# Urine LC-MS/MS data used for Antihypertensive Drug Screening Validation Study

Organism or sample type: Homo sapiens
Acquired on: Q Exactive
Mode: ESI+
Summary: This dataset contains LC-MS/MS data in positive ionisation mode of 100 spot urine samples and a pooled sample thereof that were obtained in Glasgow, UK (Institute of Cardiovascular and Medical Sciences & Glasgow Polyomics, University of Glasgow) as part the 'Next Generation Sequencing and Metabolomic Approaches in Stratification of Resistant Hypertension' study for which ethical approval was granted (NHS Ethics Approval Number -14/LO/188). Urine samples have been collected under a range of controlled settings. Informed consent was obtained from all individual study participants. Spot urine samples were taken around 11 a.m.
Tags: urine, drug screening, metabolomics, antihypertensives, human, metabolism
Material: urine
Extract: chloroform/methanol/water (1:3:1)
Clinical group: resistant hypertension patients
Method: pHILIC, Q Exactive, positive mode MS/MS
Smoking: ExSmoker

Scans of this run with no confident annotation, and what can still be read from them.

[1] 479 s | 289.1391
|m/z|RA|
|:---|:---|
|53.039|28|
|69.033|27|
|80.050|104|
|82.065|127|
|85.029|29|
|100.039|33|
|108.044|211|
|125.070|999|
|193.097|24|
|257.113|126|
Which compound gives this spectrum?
By mass alone: 108.044 C6H6NO+, 82.065 C5H8N+, 80.050 C5H6N+. No confident formula. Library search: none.

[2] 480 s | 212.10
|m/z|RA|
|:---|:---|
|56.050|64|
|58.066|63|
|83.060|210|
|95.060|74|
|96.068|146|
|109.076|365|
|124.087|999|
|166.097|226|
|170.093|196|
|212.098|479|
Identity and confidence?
By mass alone: 170.093 C7H12N3O2+, 83.060 C4H7N2+, 58.066 C3H8N+, 56.050 C3H6N+. No confident formula. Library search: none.

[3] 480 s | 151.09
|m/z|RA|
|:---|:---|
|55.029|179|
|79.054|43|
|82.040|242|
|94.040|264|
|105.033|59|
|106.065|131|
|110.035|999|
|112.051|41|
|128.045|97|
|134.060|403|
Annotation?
No confident formula. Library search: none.

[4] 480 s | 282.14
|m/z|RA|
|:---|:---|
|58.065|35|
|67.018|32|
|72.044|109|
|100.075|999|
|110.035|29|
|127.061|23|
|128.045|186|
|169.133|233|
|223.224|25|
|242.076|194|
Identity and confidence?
By mass alone: 72.044 C3H6NO+. No confident formula. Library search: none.

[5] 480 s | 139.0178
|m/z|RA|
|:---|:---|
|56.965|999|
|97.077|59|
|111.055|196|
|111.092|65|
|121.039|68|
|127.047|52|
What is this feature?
Likely inorganic or metal-containing ion.

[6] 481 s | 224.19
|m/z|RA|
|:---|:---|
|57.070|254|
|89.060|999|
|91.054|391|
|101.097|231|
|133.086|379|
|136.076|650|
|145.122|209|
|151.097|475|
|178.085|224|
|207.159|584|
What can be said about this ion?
No confident formula. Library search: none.

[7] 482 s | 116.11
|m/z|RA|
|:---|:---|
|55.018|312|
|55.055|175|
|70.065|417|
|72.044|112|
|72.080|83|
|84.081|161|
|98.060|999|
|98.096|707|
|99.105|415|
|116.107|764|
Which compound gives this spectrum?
No confident formula. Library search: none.

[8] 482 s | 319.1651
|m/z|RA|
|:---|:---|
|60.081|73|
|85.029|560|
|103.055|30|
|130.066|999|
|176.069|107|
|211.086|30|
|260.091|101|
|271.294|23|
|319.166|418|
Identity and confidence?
By mass alone: 130.066 C9H8N+, 85.029 C4H5O2+, 60.081 C3H10N+. No confident formula. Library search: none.

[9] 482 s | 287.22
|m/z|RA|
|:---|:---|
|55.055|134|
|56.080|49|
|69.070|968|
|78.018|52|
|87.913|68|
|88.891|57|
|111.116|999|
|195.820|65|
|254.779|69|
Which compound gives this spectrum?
By mass alone: 111.116 C8H15+, 69.070 C5H9+, 55.055 C4H7+. No confident formula. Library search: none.

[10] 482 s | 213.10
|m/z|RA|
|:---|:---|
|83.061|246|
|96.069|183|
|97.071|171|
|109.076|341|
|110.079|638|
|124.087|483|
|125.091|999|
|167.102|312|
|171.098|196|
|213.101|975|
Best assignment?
By mass alone: 109.076 C6H9N2+, 83.061 C4H7N2+. No confident formula. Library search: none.

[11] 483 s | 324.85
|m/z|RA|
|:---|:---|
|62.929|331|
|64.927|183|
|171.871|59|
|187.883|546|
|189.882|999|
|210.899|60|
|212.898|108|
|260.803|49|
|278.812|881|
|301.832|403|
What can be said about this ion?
Likely inorganic or metal-containing ion.

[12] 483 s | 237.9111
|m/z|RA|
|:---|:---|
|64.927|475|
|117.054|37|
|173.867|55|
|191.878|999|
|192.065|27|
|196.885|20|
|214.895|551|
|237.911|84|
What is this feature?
Likely inorganic or metal-containing ion.

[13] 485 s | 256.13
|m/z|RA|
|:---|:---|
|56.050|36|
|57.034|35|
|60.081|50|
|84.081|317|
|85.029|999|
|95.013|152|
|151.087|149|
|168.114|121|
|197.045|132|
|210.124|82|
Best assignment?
By mass alone: 168.114 C8H14N3O+, 151.087 C8H11N2O+, 95.013 C5H3O2+, 85.029 C4H5O2+, 84.081 C5H10N+, 60.081 C3H10N+. No confident formula. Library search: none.

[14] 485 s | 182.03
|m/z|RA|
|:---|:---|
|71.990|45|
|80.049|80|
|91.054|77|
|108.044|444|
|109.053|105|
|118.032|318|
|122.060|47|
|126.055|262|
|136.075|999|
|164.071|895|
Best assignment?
No confident formula. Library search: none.

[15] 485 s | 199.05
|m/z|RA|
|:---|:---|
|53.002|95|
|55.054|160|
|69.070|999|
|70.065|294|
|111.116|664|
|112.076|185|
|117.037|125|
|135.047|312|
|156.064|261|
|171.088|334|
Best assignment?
By mass alone: 69.070 C5H9+. No confident formula. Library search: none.
